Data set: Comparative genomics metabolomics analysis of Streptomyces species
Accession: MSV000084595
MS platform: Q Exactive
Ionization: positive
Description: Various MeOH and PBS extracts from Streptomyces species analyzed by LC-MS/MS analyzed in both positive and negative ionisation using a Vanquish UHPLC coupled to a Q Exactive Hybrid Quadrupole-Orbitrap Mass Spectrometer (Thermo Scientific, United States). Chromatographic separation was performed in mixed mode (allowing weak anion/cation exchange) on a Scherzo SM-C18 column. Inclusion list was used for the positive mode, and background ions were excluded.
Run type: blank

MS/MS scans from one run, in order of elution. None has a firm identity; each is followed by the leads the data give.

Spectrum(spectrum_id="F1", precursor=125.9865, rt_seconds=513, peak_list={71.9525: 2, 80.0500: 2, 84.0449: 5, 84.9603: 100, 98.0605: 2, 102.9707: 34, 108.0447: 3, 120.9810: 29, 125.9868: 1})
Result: Probably not a sample metabolite as such: calcium adduct ion, CaC3H4NO2+.

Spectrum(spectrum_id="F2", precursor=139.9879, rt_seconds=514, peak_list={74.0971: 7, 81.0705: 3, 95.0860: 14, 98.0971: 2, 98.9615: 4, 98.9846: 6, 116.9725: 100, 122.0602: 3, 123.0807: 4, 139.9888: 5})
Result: Likely inorganic or metal-containing ion. This scan alone may not settle the call.

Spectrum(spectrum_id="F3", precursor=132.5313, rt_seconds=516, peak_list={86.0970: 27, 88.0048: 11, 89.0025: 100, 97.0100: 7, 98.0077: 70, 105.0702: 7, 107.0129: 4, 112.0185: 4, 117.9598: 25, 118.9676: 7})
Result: Unknown.

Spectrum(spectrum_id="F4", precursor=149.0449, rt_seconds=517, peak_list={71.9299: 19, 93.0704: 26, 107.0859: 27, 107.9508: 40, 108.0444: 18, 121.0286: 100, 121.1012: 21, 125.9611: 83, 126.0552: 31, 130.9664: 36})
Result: Fragments with one fitting formula: 126.0552 C6H8NO2+.

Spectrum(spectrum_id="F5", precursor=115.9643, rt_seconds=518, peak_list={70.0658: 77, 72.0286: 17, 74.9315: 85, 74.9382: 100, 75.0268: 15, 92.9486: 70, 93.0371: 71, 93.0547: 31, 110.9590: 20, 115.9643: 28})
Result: Likely inorganic or metal-containing ion. This scan alone may not settle the call.

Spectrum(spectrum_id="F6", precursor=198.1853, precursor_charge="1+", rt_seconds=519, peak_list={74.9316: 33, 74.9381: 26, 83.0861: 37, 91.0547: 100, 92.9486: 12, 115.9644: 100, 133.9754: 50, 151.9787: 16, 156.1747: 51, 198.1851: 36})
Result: Tentative composition C12H24NO+. The call may need more than this one scan. Much of the strong signal is not assigned to this ion.

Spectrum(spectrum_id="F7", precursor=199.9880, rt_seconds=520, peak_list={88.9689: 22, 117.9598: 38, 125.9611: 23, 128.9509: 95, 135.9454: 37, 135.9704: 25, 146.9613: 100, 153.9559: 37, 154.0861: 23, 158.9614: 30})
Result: Likely inorganic or metal-containing ion.

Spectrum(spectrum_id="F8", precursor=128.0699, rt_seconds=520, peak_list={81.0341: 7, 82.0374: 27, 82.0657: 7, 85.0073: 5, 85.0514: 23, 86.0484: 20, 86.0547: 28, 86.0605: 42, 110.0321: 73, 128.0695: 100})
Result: Precursor loses C2H2O to 86.0605. Fragments with one fitting formula: 86.0605 C4H8NO+, 82.0657 C5H8N+, 81.0341 C5H5O+.

Spectrum(spectrum_id="F9", precursor=212.2009, rt_seconds=521, peak_list={70.0658: (19, "C4H8N+"), 83.0861: (36, "C6H11+"), 86.0969: (15, "C5H12N+"), 88.9532: 20, 97.0652: (15, "C6H9O+"), 97.1016: (32, "C7H13+"), 149.1329: (16, "C11H17+"), 170.1538: (20, "C10H20NO+"), 170.1904: (100, "C11H24N+"), 212.2006: (47, "C13H26NO+ (precursor)")})
Result: C13H26NO+; most likely C13H25NO as [M+H]+. No structure assigned.
Ranked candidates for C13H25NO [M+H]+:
0.15 N-undec-10-enylacetamide, C=CCCCCCCCCCNC(C)=O
0.85 other

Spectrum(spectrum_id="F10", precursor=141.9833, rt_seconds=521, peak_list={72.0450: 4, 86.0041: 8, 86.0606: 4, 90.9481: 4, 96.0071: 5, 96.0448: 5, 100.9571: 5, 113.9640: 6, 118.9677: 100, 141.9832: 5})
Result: Likely inorganic or metal-containing ion.

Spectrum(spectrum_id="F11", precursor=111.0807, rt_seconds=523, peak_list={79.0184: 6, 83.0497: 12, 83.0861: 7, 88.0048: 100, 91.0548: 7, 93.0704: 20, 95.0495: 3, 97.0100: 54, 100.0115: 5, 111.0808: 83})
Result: Composition C7H11O+; not identified further. May be an in-source fragment. Much of the strong signal is not assigned to this ion.

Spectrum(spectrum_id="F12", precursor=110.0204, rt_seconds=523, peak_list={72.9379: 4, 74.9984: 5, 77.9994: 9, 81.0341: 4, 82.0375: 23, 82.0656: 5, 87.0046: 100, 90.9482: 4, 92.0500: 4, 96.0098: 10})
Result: Probably not a sample metabolite as such: magnesium adduct ion, MgC2H4N3O+. This scan alone may not settle the call.

Spectrum(spectrum_id="F13", precursor=251.1853, precursor_charge="1+", rt_seconds=524, peak_list={80.9485: 46, 81.0704: (27, "C6H9+"), 95.0861: (16, "C7H11+"), 105.0701: (19, "C8H9+"), 107.0862: (20, "C8H11+"), 109.1015: (21, "C8H13+"), 117.0913: (100, "C6H13O2+"), 167.1068: (27, "C10H15O2+"), 193.0835: 75, 227.9551: 17})
Result: Tentative composition C12H27O5+. This scan alone may not settle the call.

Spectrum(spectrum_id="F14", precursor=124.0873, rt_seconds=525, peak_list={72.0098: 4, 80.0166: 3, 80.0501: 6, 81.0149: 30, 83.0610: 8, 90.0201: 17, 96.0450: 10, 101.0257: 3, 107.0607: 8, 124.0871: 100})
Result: C6H10N3+; most likely C6H9N3 as [M+H]+. No structure assigned.

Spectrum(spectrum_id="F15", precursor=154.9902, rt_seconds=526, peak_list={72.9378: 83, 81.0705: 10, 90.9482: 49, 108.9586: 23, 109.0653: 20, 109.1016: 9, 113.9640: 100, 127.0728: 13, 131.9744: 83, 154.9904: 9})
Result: Likely inorganic or metal-containing ion.
